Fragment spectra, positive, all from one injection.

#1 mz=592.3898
133.0853;100 [C6H13O3+]
89.0591;94 [C4H9O2+]
177.1113;23 [C8H17O4+]
87.0435;11 [C4H7O2+]
107.0696;8 [C4H11O3+]
134.0887;5
131.0696;5 [C6H11O3+]
Call: C26H58NO13+; most likely C26H54O13 as [M+NH4]+. No structure assigned. Likely class: Organooxygen compounds. Confidence 0.77. Elutes at 4.0 min.
Ranked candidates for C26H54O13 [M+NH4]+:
- CCOCCOCCOCCOCCOCCOCCOCCOCCOCCOCCOCCOCCO, p=0.43
- OCCOCCOCCOCCOCCOCCCCOCCOCCOCCOCCOCCOCCO, p=0.05
- not listed, p=0.52

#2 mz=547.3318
89.0591;100 [C4H9O2+ (piece *CCOCCO)]
133.0853;83 [C6H13O3+ (piece *CCOCCOCCO)]
177.1114;12 [C8H17O4+ (piece *CCOCCOCCOCCO)]
107.0697;11 [C4H11O3+ (piece *OCCOCCO)]
87.0434;10 [C4H7O2+]
Call: Likely dodecaethylene glycol, OCCOCCOCCOCCOCCOCCOCCOCCOCCOCCOCCOCCO (C24H50O13, [M+H]+). Likely class: Organooxygen compounds. Confidence 0.84. Elutes at 4.0 min.
Ranked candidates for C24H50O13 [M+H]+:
- dodecaethylene glycol, OCCOCCOCCOCCOCCOCCOCCOCCOCCOCCOCCOCCO, p=0.84
- not listed, p=0.16

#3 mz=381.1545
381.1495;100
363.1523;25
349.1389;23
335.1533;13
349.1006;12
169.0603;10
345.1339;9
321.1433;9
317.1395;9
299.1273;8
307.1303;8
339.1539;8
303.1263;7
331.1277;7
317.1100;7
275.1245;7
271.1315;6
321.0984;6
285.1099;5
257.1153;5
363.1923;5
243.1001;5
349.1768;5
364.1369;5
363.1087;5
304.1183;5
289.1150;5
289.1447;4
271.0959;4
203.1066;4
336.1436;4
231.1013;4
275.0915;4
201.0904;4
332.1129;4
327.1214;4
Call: Precursor loses 3 H2O to 327.1214, C6H12O6 to 201.0904. Small ions: 169.0603 C7H9N2O3+. Elutes at 4.1 min.

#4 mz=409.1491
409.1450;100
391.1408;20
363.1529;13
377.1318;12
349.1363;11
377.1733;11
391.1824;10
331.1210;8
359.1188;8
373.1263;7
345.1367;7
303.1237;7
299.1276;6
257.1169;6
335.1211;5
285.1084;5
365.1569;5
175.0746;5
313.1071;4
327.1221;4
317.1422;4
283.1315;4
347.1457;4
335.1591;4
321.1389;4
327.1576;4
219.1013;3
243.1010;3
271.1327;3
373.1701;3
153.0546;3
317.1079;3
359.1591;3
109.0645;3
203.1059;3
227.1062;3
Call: C20H25O9+; most likely C20H24O9 as [M+H]+. No structure assigned. Elutes at 4.1 min.

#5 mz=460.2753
117.0542;100 [C5H9O3+]
133.0857;27 [C6H13O3+ (piece *CCOCCOCCO)]
89.0591;24 [C4H9O2+ (piece *CCOCCO)]
161.0807;12 [C7H13O4+]
177.1126;7
Call: Likely COC(=O)COCCOCCOCCOCCOCCOCCOCCOCCO (C19H38O11, [M+NH4]+). Likely class: Carboxylic acids and derivatives. Confidence 0.72. Elutes at 4.1 min.
Ranked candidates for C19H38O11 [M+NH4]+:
- COC(=O)COCCOCCOCCOCCOCCOCCOCCOCCO, p=0.72
- O=C(O)CCOCCOCCOCCOCCOCCOCCOCCOCCO, p=0.05
- not listed, p=0.23

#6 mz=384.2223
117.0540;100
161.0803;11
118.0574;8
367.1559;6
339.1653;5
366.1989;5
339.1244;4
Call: Tentative formulas, best first: C16H34NO9+ (score 0.15, explains 32%). Small ions: 161.0803 C7H13O4+, 117.0540 C5H9O3+. Elutes at 4.3 min.

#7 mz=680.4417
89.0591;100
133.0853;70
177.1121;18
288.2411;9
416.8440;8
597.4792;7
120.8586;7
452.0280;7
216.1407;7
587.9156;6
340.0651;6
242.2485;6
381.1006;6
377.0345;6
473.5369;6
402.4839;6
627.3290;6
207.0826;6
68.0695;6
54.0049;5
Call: Small ions: 133.0853 C6H13O3+, 89.0591 C4H9O2+. Possible markers: 133.0853 (polyethylene glycol unit), 89.0591 (polyethylene glycol unit). Elutes at 4.3 min.

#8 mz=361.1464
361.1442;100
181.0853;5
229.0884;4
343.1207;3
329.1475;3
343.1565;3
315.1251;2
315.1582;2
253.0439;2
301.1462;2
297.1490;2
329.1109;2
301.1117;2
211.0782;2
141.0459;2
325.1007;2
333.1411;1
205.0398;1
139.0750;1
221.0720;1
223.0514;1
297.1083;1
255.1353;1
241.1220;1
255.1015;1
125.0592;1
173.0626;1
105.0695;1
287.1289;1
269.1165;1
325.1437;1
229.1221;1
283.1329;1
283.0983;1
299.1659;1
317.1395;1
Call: Probably not a sample metabolite as such: calcium adduct ion, CaC14H29N2O4S+. Confidence 0.57. Elutes at 4.3 min.

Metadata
Source given for the study: environmental samples
Acquired on: LTQ Orbitrap Elite
Study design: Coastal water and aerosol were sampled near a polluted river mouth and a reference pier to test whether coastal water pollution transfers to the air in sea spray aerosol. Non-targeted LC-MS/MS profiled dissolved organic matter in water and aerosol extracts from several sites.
Sample: setting: surf zone; latitude and longitude as deposited: 32.87 N, 117.26 W; method: LC-MS/MS positive mode, LTQ Orbitrap Elite; extract: PPL solid-phase extraction; material: seawater or river water
Dataset: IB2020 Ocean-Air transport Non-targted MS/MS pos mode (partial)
